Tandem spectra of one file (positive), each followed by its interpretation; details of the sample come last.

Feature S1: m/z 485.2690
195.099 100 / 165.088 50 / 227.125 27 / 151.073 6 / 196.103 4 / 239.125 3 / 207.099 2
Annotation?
Not annotated. RT 3.4 min.

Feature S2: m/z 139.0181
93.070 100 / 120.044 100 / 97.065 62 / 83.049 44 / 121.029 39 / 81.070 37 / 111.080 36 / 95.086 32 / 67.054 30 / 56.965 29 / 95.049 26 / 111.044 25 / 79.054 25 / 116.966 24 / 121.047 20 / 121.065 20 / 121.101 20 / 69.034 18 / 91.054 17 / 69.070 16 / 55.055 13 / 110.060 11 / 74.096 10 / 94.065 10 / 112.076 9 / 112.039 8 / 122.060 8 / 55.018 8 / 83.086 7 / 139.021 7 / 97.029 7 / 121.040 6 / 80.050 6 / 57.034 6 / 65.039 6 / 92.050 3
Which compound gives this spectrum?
By mass alone: 65.039 C5H5+. RT 3.5 min.

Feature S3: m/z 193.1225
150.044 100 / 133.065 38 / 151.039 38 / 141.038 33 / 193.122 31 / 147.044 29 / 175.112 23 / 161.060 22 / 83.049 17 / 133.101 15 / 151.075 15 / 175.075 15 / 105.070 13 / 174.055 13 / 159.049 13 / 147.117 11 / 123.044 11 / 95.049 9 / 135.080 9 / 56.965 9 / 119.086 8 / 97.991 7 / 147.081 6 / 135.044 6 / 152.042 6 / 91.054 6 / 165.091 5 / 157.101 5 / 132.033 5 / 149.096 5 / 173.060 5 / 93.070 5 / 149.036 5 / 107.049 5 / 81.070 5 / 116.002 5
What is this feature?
Neutral losses: H2O to 175.112, C3H6 to 151.075, CH2O2 to 147.117, C2H4O2 to 133.101. Main product ions: 175.112 C12H15O+, 133.065 C9H9O+. The ion is C12H17O2+. Some main peaks are unassigned, so the spectrum may be mixed. RT 3.3 min.

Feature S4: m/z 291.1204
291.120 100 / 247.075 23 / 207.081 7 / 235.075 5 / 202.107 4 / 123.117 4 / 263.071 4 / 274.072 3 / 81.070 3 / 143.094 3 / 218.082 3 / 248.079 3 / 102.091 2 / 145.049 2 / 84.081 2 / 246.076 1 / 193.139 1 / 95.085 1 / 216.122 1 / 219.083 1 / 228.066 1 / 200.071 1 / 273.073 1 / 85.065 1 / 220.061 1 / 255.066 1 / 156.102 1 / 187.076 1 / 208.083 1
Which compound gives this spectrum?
Tentative composition C14H20NaO5+. A better scan would help confirm this. RT 3.4 min.

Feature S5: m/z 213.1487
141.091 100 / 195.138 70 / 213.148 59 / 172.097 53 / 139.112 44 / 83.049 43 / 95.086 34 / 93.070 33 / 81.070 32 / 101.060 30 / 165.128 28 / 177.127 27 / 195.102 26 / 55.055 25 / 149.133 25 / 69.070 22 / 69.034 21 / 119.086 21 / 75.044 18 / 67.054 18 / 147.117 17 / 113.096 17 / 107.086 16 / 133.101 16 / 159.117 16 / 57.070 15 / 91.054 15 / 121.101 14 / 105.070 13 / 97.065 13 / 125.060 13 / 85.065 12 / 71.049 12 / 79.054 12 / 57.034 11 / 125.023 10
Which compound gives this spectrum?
Neutral losses: H2O to 195.138, 2 H2O to 177.127, 3 H2O to 159.117, CH2O2 + H2O to 149.133. Fragment formulas: 195.138 C12H19O2+, 141.091 C8H13O2+, 139.112 C9H15O+, 95.086 C7H11+, 93.070 C7H9+, 83.049 C5H7O+. Ion C12H21O3+, likely [M+H]+ of C12H20O3; structure open. Confidence 0.81. RT 3.4 min.

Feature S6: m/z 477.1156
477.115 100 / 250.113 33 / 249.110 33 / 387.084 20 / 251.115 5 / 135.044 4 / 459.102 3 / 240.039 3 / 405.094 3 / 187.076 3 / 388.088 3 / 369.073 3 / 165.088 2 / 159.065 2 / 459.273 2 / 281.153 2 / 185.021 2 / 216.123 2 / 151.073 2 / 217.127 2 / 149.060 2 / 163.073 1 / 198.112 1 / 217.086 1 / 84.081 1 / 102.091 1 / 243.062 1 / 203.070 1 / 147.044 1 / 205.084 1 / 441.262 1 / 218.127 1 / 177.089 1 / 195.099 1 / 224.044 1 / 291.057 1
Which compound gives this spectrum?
Fragment formulas: 249.110 C12H16F3O2+, 135.044 C8H7O2+. Tentative composition C22H22F5O4S+. Confidence 0.57. RT 3.5 min.
Candidates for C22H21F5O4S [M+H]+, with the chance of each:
  CC1(CO)CCCC2(S(=O)(=O)c3ccc(C(F)(F)F)cc3)c3c(F)ccc(F)c3OCC12 (0.14)
  CCC1C(O)CCC2(S(=O)(=O)c3ccc(C(F)(F)F)cc3)c3c(F)ccc(F)c3OCC12 (0.07)
  O=S(=O)(c1ccc(C(F)(F)F)cc1)C12CCCC(CCO)C1COc1c(F)ccc(F)c12 (0.05)
  O=S(=O)(c1ccc(C(F)(F)F)cc1)C12CCC(CCO)CC1COc1c(F)ccc(F)c12 (0.03)
  other (0.71)

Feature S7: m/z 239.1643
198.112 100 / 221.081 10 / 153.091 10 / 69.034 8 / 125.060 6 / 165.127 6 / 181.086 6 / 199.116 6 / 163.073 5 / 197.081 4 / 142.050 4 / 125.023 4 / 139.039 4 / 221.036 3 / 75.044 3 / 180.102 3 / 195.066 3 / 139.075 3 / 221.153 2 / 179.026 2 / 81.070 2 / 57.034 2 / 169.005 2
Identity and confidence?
Tentative composition C14H23O3+. Some main peaks are unassigned, so the spectrum may be mixed. RT 3.5 min.

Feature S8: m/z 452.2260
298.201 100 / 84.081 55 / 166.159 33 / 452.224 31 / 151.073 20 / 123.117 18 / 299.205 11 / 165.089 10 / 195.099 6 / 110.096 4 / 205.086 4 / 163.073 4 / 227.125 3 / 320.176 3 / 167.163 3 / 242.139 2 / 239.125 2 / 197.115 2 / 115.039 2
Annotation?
Ion C21H35NNaO8+, likely [M+Na]+ of C21H35NO8; structure open. A better scan would help confirm this. Confidence 0.73. RT 3.4 min.
Candidates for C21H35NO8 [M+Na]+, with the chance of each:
  COC(=O)CCC(=O)OCCN1C(C)(C)CC(OC(=O)CCC(=O)OC)CC1(C)C (0.37)
  other (0.63)

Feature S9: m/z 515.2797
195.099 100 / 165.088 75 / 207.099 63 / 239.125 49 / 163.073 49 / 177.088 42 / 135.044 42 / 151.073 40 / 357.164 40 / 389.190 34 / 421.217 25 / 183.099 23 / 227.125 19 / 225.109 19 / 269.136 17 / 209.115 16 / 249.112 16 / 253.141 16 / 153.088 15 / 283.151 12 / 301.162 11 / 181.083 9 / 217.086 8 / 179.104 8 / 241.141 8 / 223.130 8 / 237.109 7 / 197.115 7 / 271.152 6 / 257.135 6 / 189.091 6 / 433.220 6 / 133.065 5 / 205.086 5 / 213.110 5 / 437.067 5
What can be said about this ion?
No annotation. RT 3.5 min.

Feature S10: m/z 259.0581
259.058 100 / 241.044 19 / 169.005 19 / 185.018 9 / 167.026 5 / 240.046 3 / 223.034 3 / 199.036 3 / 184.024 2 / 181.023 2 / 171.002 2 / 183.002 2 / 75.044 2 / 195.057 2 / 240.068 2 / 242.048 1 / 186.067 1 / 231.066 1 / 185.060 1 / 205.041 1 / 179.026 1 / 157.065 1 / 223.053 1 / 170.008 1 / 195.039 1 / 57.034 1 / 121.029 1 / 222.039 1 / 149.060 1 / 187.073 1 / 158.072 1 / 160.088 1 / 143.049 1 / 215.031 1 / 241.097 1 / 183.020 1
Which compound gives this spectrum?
Neutral losses: C2H4O2 to 199.036. Tentative composition C12H12NaO5+. This ion alone may not settle the call. RT 3.4 min.

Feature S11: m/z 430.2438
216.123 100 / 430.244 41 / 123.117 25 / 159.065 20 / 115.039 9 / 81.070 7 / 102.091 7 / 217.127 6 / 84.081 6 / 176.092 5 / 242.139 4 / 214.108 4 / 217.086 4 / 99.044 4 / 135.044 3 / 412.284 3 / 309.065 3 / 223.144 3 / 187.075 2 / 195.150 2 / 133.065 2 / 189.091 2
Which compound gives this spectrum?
Peaks explained: 216.123 C10H18NO4+, 123.117 C9H15+. [M+H]+ of C21H35NO8, probably COC(=O)CCC(=O)OCCN1C(C)(C)CC(OC(=O)CCC(=O)OC)CC1(C)C. Confidence 0.76. RT 3.5 min.
Candidates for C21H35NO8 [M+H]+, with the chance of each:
  COC(=O)CCC(=O)OCCN1C(C)(C)CC(OC(=O)CCC(=O)OC)CC1(C)C (0.76)
  other (0.24)

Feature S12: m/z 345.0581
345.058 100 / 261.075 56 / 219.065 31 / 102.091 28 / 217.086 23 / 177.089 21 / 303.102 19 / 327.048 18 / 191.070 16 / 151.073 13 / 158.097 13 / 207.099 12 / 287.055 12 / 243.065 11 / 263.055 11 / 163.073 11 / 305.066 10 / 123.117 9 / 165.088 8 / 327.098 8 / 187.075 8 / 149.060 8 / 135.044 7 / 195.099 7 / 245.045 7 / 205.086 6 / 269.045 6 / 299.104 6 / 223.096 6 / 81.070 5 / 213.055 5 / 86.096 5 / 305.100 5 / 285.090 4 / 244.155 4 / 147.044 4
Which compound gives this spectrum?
Neutral losses: H2O to 327.048. Tentative composition C15H14NaO8+. A better scan would help confirm this. Confidence 0.79. RT 3.6 min.
Candidates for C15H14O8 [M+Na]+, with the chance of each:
  COc1cc(O)c(C(=O)O)c(C2=CC(=O)OC2(C)CC(=O)O)c1 (0.19)
  Altenuic acid IV, COc1cc(O)c(C(=O)O)c(C(=CC(=O)O)C(C)=CC(=O)O)c1 (0.09)
  other (0.72)

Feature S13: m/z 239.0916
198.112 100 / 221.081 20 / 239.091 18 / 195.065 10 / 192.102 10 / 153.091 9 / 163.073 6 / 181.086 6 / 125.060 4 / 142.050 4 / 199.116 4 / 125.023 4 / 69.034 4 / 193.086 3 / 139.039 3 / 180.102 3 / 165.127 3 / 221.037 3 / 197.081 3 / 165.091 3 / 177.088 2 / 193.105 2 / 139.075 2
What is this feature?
Neutral losses: H2O to 221.081. Peaks explained: 221.081 C12H13O4+, 195.065 C10H11O4+. Ion C12H15O5+, likely [M+H]+ of C12H14O5; structure open. Some main peaks are unassigned, so the spectrum may be mixed. RT 3.5 min.

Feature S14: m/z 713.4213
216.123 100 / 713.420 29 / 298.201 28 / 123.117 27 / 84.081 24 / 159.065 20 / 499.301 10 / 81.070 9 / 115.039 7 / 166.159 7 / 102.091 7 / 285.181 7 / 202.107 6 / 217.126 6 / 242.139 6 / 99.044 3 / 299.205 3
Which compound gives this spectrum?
Assigned ions: 298.201 C16H28NO4+, 216.123 C10H18NO4+, 123.117 C9H15+, 84.081 C5H10N+. Tentative composition C36H61N2O12+. Confidence 0.67. RT 3.4 min.

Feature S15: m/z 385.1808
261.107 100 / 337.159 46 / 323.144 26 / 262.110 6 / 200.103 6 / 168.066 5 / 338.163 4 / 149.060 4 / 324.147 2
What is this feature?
Fragment formulas: 337.159 C12H22N6NaO4+, 323.144 C11H20N6NaO4+, 200.103 C8H14N3O3+, 168.066 C8H10NO3+. Tentative composition C13H26N6NaO6+. Confidence 0.67. RT 3.4 min.
Candidates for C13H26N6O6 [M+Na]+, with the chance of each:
  COCN(COC)c1nc(N(CO)CO)nc(N(COC)COC)n1 (0.32)
  COCN(CO)c1nc(N(CO)COC)nc(N(COC)COC)n1 (0.12)
  other (0.56)

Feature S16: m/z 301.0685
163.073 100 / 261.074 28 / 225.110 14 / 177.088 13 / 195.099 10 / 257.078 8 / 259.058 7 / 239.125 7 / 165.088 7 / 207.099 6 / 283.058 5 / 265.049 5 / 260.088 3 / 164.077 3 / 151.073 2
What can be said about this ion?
Fragments: 283.058 C14H12NaO5+, 259.058 C12H12NaO5+, 257.078 C13H14NaO4+. Ion C14H14NaO6+, likely [M+Na]+ of C14H14O6; structure open. RT 3.5 min.

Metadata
Sample origin: Alternaria
Acquired on: Q Exactive
Preparation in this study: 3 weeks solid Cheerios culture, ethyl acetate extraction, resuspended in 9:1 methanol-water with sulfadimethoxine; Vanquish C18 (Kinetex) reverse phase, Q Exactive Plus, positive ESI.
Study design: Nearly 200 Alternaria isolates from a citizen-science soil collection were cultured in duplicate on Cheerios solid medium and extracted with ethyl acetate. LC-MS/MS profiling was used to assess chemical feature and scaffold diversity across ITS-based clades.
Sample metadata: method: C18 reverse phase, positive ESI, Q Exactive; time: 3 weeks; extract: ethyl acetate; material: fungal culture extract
Data set: Chemical and Genetic Fungal Diversity
